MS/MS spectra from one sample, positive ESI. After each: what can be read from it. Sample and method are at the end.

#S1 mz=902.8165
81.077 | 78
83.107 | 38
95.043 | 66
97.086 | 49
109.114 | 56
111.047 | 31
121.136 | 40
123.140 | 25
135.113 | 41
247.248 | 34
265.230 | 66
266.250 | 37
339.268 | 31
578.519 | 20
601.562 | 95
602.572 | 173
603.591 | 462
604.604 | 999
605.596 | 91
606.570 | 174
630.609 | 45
The ion is C57H108NO6+. Observed at 44.3 min.

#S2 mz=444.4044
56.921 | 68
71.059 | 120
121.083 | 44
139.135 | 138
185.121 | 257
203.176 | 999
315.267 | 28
The ion is C26H54NO4+. This scan alone may not settle the call. Much of the strong signal is not assigned to this ion. Observed at 44.3 min.

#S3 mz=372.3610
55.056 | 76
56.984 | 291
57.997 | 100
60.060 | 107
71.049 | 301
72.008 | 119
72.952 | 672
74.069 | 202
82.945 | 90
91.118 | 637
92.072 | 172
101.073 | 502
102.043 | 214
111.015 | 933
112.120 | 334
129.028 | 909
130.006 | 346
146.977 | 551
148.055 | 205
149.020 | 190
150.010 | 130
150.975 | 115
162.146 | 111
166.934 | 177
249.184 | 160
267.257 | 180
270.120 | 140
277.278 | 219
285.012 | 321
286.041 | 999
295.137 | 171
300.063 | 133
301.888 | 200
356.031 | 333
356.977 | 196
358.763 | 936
Unassigned. Observed at 44.3 min.

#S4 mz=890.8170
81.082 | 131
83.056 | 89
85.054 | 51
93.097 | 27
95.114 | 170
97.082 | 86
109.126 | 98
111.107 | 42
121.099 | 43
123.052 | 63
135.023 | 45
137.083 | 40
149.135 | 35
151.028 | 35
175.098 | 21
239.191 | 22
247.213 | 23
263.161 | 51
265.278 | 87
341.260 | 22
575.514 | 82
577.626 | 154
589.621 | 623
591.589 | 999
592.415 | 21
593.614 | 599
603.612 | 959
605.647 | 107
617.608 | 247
Ion formula probably C56H108NO6+. Observed at 44.3 min.

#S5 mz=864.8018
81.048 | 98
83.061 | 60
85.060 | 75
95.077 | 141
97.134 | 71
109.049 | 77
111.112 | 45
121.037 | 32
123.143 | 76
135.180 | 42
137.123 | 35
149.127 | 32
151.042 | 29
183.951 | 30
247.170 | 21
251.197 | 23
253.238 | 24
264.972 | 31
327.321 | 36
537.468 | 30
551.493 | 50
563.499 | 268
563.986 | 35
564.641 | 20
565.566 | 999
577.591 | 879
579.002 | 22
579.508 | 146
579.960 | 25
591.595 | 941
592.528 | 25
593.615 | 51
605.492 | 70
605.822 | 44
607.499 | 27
Ion formula probably C54H106NO6+. This scan alone may not settle the call. (p = 0.72). Observed at 44.3 min.
Fragment ions: 577.591: C39H77O2+ | 109.049: C3H9O4+

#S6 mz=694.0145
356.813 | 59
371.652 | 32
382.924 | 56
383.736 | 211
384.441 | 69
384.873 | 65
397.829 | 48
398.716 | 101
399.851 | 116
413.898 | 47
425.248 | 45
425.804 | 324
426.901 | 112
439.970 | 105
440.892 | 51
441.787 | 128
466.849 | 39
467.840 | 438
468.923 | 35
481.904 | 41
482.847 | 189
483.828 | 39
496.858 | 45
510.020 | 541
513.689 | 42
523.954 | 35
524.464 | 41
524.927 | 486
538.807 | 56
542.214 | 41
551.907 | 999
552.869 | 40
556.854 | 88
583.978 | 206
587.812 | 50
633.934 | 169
Likely inorganic or metal-containing ion. (p = 0.65). Observed at 44.3 min.

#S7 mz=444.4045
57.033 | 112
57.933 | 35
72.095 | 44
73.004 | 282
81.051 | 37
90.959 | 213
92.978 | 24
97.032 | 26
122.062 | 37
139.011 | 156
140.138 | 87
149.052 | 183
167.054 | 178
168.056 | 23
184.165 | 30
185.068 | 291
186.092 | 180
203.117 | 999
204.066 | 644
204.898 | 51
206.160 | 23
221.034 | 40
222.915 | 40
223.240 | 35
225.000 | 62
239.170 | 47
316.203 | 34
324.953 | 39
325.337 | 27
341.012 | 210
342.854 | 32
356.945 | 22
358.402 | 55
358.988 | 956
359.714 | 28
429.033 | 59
Ion formula probably C26H54NO4+. Observed at 44.3 min.

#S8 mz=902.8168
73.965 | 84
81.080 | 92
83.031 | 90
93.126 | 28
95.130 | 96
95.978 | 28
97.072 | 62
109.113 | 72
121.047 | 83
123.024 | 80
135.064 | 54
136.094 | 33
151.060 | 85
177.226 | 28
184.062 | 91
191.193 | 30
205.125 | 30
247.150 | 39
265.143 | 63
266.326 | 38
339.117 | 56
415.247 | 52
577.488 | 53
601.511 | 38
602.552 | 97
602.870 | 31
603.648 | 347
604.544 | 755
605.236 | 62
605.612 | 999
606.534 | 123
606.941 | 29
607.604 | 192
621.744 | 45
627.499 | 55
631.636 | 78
The ion is C57H108NO6+. This scan alone may not settle the call. Observed at 44.3 min.

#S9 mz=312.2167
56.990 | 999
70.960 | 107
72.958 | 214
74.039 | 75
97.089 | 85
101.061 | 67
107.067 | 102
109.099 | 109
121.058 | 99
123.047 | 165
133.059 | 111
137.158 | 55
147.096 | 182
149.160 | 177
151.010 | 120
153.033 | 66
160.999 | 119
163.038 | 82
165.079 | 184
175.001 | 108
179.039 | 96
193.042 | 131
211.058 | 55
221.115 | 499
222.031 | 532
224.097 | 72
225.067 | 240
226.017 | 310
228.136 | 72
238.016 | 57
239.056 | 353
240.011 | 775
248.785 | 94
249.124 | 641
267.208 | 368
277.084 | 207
Ion formula probably C17H30NO4+. Much of the strong signal is not assigned to this ion. Observed at 44.3 min.

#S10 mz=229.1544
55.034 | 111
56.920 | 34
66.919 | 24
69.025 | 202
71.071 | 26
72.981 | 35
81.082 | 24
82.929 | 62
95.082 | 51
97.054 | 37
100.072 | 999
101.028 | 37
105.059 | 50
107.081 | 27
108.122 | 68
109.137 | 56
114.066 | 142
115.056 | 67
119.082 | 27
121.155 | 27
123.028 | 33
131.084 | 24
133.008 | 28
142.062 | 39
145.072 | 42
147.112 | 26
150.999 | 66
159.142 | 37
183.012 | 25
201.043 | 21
Ion formula probably C11H21N2O3+. This scan alone may not settle the call. Much of the strong signal is not assigned to this ion. Observed at 44.3 min.

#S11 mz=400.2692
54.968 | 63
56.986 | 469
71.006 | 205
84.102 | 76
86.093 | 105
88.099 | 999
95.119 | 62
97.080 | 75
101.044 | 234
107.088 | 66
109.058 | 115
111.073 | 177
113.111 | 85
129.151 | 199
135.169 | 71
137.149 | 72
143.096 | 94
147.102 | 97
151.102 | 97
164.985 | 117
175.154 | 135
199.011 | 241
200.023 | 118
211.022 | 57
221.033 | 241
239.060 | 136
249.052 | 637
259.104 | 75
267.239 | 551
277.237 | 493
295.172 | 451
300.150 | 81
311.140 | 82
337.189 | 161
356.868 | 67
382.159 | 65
Ion formula probably C21H38NO6+. This scan alone may not settle the call. Much of the strong signal is not assigned to this ion. Observed at 44.3 min.

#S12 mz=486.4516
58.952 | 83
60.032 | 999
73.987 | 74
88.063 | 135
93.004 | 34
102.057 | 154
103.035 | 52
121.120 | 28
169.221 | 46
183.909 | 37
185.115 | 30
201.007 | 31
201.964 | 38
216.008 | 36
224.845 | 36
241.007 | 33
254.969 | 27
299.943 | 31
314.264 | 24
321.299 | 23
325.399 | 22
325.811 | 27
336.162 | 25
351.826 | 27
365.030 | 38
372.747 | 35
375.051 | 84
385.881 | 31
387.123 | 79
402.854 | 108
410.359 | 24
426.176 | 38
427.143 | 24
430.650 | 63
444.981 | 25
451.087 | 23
Ion formula probably C29H60NO4+. Much of the strong signal is not assigned to this ion. Observed at 44.3 min.

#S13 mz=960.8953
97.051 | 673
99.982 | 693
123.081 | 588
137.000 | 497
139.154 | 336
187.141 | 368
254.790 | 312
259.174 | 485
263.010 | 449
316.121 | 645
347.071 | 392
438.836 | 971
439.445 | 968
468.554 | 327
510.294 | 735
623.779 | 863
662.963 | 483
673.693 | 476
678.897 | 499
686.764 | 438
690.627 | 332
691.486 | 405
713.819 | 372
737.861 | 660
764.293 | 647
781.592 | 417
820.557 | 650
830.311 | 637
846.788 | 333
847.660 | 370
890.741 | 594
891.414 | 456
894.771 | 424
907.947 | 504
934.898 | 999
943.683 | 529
Ion formula probably C61H118NO6+. Much of the strong signal is not assigned to this ion. Observed at 44.3 min.

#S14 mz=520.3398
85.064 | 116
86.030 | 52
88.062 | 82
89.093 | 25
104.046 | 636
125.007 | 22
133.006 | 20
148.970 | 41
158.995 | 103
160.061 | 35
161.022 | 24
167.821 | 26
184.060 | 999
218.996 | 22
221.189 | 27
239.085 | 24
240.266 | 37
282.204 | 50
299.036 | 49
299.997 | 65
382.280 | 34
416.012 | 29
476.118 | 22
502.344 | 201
C26H51NO7P+; most likely C26H50NO7P as [M+H]+. No structure assigned. This scan alone may not settle the call. (p = 0.75). Observed at 44.3 min.
Fragment ions: 184.060: C8H10NO4+ | 85.064: C5H9O+

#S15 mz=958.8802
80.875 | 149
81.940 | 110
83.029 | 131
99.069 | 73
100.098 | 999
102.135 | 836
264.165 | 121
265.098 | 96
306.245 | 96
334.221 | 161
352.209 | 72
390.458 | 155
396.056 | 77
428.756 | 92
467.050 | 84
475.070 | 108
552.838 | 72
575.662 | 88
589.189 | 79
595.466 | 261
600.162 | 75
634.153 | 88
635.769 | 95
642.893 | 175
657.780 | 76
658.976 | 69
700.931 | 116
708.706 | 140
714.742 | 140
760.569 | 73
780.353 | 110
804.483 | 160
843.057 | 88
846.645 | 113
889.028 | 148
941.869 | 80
Ion formula probably C61H116NO6+. Much of the strong signal is not assigned to this ion. Observed at 44.3 min.

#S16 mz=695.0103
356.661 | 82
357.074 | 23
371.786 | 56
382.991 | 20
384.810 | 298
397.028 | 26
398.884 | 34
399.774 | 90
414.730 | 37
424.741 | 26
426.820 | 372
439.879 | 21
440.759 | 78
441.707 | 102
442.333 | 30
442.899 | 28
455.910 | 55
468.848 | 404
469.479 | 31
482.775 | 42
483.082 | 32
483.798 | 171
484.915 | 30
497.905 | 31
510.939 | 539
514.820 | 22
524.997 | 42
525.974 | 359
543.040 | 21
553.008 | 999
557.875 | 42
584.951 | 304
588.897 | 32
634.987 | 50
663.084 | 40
Likely inorganic or metal-containing ion. (p = 0.65). Observed at 44.4 min.

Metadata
Sample origin: Homo sapiens
MS platform: Orbitrap Eclipse
Study design: Lipidomics of NIST SRM 1950 reference plasma was used to test a capillary LC/nanoelectrospray method on an Orbitrap Tribrid instrument. MS/MS acquisition in the Orbitrap analyzer was compared with acquisition in the quadrupole linear ion trap (QLT), each in triplicate.
Material: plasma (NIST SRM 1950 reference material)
Method: MS/MS in quadrupole linear ion trap
Study: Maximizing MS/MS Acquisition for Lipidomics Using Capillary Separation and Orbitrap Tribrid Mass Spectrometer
